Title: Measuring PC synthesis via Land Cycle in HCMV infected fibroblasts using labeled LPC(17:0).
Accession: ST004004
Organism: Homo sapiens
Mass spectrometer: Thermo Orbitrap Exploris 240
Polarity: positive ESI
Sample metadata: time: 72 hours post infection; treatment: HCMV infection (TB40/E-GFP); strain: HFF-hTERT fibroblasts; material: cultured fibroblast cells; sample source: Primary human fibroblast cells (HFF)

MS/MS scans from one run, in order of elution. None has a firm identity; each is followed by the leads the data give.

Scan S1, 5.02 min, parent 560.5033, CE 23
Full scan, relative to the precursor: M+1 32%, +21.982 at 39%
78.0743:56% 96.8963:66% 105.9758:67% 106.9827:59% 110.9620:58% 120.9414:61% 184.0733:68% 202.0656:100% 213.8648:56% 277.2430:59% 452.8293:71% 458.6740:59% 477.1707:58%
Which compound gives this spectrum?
Reads as inorganic or metal-containing ion.

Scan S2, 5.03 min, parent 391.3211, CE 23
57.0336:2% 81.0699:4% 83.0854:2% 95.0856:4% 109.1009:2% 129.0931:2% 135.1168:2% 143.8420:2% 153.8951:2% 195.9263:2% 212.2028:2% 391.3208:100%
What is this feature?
Ion formula probably C25H43O3+. This scan alone may not settle the call. The spectrum may be mixed.
Fragment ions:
  57.0336: C3H5O+
  81.0699: C6H9+
  83.0854: C6H11+
  95.0856: C7H11+
  109.1009: C8H13+
  135.1168: C10H15+
  391.3208: precursor
Structure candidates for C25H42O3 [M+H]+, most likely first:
  4-hydroxy-3-icos-19-en-11-ynyl-5-methyloxolan-2-one, C=CCCCCCCC#CCCCCCCCCCCC1C(=O)OC(C)C1O, p=0.10
  other, p=0.90

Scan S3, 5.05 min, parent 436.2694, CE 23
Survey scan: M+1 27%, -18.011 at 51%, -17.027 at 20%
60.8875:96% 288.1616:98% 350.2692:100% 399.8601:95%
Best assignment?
Ion formula probably C24H38NO6+.

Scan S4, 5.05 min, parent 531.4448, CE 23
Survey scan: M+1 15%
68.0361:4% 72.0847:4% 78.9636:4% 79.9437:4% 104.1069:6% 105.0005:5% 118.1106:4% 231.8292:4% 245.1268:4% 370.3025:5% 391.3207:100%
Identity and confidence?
Composition C30H60NO6+; not identified further. The selected precursor is its M+1 isotope peak.

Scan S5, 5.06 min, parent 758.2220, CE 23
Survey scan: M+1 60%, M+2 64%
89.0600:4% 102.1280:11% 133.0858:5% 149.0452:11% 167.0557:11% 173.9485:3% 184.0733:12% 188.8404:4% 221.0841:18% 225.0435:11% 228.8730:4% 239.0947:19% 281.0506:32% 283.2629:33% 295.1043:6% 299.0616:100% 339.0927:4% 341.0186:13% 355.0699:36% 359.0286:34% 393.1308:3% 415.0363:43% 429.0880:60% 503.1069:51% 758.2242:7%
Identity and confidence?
Formula: undetermined. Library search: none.

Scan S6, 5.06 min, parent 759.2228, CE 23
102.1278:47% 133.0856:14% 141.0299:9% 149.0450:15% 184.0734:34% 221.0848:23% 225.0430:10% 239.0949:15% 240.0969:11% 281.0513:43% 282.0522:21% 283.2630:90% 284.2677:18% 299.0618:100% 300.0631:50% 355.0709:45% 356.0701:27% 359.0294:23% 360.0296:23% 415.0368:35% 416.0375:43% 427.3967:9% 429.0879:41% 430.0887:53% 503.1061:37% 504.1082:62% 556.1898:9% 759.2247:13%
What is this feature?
Formula: undetermined. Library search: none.

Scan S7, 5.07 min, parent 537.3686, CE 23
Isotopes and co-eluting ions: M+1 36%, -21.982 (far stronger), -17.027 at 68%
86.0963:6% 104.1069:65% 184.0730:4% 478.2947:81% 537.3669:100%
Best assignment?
Mass differences fit C3H9N to 478.2947. Formula: undetermined. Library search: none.

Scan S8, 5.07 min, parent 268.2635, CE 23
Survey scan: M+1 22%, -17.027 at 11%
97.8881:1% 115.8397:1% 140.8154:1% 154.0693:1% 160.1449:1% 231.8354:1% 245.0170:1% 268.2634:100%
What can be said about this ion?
Ion formula probably C17H34NO+. This scan alone may not settle the call.

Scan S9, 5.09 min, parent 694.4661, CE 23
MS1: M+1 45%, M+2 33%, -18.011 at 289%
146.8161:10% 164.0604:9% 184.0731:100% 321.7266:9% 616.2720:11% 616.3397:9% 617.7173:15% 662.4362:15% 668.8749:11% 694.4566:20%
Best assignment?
A weak lead: PS 29:0, C35H68NO10P, [M+H]+. This scan alone may not settle the call.
Fragment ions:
  184.0731: C5H15NO4P+

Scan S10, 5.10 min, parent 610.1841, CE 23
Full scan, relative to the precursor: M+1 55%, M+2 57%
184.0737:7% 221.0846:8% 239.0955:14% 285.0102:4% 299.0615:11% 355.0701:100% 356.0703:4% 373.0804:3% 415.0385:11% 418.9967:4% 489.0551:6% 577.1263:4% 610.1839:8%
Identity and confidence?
Reads as siloxane background ion.

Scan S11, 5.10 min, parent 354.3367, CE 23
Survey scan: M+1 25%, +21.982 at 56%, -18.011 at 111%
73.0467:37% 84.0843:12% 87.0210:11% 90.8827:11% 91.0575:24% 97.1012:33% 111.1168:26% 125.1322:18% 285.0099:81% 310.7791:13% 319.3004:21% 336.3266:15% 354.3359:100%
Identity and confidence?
Composition C22H44NO2+; not identified further.

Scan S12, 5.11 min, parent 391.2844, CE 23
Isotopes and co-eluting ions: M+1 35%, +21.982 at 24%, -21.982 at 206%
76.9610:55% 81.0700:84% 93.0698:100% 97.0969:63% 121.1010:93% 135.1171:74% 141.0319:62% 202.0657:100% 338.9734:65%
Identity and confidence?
Ion formula probably C24H39O4+.
Fragment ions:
  81.0700: C6H9+
  93.0698: C7H9+
  121.1010: C9H13+
  135.1171: C10H15+
Structure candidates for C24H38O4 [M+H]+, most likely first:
  CC(=O)OC1CCC2(C)C(CCC3C2CCC2(C)C(C(C)C(=O)O)CCC32)C1, p=0.11
  COC(=O)C=COC1CCC2C3CCC4CC(C)(O)CCC4(C)C3CCC12C, p=0.04
  CC(=O)OC1CCC2(C)C(C1)CC(C)C1C2CCC2(C)C(OC(C)=O)CCC12, p=0.04
  other, p=0.81

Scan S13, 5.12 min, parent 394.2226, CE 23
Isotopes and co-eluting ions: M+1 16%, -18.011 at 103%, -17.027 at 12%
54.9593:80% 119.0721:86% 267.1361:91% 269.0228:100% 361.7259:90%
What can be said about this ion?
Ion formula probably C21H32NO6+. Another ion of the same compound would help confirm this.

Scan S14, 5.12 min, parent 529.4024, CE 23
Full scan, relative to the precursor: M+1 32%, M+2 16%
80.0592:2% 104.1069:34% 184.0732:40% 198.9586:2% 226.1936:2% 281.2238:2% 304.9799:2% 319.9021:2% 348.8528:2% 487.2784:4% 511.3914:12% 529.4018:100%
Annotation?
Mass differences fit H2O to 511.3914. Formula: undetermined. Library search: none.

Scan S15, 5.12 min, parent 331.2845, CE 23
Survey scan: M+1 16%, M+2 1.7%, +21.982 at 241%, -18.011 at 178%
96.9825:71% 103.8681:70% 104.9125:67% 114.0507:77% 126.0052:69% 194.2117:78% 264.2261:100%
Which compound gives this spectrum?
Composition C19H39O4+; not identified further. Another ion of the same compound would help confirm this. Much of the strong signal is not assigned to this ion.

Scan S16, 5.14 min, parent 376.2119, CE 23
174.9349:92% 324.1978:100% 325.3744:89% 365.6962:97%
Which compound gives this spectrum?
Ion formula probably C21H30NO5+. This scan alone may not settle the call. The spectrum may be mixed.

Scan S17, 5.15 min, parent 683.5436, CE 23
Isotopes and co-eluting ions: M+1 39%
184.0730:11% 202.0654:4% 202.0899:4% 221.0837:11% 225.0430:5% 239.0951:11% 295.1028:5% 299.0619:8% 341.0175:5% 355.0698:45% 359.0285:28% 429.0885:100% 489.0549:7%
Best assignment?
Reads as siloxane background ion.

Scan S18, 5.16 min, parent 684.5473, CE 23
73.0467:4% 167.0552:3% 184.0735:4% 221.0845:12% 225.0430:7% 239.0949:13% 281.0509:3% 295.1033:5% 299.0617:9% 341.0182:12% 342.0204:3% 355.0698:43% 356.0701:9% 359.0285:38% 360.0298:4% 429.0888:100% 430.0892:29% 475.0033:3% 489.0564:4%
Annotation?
Reads as siloxane background ion. The spectrum may be mixed.

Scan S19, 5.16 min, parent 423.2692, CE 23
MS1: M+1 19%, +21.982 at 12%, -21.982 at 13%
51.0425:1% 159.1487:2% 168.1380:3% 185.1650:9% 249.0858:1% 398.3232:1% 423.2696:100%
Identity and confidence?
Formula: undetermined. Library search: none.
